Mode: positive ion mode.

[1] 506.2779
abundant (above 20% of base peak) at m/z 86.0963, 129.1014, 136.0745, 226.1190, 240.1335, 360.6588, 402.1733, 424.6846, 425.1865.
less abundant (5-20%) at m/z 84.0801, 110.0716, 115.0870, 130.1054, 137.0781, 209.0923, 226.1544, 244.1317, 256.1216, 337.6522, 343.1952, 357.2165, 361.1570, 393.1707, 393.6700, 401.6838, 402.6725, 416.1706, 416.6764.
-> By mass alone: 115.0870 C5H11N2O+, 86.0963 C5H12N+, 84.0801 C5H10N+. Often a marker: 86.0963 (leucine or isoleucine immonium), 84.0801 (lysine or pipecolate immonium); isomers are possible. tR 3.0 min.

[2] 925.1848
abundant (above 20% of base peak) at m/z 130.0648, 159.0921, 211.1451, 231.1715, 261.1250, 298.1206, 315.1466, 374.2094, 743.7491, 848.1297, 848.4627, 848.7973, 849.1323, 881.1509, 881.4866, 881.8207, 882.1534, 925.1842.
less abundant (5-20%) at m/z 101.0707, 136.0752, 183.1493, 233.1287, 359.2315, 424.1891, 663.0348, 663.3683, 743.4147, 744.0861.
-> By mass alone: 130.0648 C9H8N+, 101.0707 C4H9N2O+. Often a marker: 130.0648 (indole methylene); isomers are possible. tR 4.3 min.

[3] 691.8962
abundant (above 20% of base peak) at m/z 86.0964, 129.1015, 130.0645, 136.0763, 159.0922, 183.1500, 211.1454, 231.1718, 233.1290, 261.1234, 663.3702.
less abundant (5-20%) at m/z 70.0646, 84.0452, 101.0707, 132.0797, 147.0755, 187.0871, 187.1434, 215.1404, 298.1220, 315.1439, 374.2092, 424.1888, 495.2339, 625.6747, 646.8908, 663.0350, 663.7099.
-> By mass alone: 147.0755 C5H11N2O3+, 136.0763 C8H10NO+, 132.0797 C9H10N+, 130.0645 C9H8N+, 101.0707 C4H9N2O+, 86.0964 C5H12N+, 70.0646 C4H8N+. Often a marker: 136.0763 (tyrosine immonium), 130.0645 (indole methylene), 86.0964 (leucine or isoleucine immonium); isomers are possible. tR 4.3 min.

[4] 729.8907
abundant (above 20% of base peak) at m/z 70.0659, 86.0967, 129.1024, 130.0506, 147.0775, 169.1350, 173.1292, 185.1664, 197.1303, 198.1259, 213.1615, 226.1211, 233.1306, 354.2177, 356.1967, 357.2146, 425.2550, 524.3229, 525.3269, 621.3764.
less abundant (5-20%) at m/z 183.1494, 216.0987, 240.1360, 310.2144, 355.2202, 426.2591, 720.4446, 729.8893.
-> By mass alone: 129.1024 C6H13N2O+, 86.0967 C5H12N+, 70.0659 C4H8N+. Often a marker: 86.0967 (leucine or isoleucine immonium), 70.0659 (proline immonium); isomers are possible. tR 3.5 min.

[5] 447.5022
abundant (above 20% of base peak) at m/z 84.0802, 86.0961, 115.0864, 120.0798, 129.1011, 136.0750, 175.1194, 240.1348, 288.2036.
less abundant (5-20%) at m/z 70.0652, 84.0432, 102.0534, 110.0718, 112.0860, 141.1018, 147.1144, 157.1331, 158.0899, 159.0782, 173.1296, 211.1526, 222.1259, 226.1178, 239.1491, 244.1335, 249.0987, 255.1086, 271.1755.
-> By mass alone: 115.0864 C5H11N2O+, 112.0860 C5H10N3+, 86.0961 C5H12N+, 84.0802 C5H10N+, 70.0652 C4H8N+. Often a marker: 86.0961 (leucine or isoleucine immonium), 84.0802 (lysine or pipecolate immonium); isomers are possible. tR 2.8 min.

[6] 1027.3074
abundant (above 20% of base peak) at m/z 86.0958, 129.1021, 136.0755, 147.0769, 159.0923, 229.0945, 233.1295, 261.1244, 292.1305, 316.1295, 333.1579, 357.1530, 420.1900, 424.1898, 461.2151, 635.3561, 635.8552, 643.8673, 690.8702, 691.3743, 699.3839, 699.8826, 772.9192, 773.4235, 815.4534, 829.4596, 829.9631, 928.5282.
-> By mass alone: 136.0755 C8H10NO+, 129.1021 C6H13N2O+, 86.0958 C5H12N+. Often a marker: 136.0755 (tyrosine immonium), 86.0958 (leucine or isoleucine immonium); isomers are possible. tR 4.2 min.

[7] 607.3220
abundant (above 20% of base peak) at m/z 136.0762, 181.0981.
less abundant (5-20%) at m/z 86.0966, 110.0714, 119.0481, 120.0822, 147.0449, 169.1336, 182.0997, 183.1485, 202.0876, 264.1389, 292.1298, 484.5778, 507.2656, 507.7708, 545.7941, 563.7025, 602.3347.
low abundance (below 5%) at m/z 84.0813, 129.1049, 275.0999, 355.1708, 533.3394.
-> By mass alone: 169.1336 C9H17N2O+, 136.0762 C8H10NO+, 86.0966 C5H12N+. Often a marker: 136.0762 (tyrosine immonium); isomers are possible. tR 4.3 min.

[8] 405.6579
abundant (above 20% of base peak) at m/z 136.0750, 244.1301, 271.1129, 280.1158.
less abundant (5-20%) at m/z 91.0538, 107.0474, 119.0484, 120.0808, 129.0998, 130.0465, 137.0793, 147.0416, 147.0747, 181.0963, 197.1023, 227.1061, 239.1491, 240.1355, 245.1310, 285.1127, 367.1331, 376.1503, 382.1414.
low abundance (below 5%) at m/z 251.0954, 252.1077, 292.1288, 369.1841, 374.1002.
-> By mass alone: 91.0538 C7H7+. tR 2.5 min.

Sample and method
Organism or sample type: Mus musculus
Mass spectrometer: impact
Method: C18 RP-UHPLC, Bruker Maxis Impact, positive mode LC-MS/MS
